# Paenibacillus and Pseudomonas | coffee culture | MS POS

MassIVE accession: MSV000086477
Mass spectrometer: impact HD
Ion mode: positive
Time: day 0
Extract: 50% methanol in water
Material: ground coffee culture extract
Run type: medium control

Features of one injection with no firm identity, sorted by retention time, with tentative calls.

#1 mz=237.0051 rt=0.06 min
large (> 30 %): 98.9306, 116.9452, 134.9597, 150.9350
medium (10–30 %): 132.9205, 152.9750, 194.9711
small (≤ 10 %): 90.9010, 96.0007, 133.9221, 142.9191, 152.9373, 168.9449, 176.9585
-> Likely inorganic or metal-containing ion.

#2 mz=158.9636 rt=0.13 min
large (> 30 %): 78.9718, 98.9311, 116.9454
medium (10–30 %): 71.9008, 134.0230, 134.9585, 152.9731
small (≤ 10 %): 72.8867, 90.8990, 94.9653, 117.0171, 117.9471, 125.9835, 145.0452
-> Likely inorganic or metal-containing ion.

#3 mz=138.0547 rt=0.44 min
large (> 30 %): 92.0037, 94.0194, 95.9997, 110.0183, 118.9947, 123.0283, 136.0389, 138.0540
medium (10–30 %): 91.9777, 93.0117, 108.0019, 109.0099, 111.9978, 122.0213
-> Best ion formula, uncertain: C7H8NO2+. This scan alone may not settle the call. Some main peaks are unassigned, so the spectrum may be mixed.

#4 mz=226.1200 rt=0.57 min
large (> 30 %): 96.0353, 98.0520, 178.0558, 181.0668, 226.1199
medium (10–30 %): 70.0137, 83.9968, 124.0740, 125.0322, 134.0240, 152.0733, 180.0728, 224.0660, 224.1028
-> Best ion formula, uncertain: C10H16N3O3+. Some main peaks are unassigned, so the spectrum may be mixed.

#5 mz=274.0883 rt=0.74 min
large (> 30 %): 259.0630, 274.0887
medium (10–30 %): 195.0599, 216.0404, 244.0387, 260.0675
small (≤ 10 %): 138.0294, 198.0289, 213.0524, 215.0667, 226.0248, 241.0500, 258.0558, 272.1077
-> Formula candidates: C18H12NO2+ (32% of fragment height). If right, neutral C18H11NO2, [M+H]+.

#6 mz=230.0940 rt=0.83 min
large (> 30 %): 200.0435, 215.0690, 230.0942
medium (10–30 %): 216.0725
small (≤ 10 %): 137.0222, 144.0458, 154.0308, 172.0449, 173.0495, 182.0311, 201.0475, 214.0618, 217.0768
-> Best ion formula, uncertain: C12H12N3O2+.
Peak formulas, by exact mass: 230.0942 precursor | 215.0690 C11H9N3O2+•

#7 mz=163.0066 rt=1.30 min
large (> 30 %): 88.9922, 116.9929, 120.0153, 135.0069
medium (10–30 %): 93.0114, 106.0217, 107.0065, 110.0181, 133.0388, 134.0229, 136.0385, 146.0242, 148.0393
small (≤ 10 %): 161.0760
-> Likely metal adduct ion.

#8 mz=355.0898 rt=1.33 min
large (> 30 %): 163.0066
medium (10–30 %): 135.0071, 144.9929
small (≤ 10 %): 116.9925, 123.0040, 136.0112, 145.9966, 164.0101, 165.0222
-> Formula candidates: C11H20N2O9P+ (100% of fragment height).
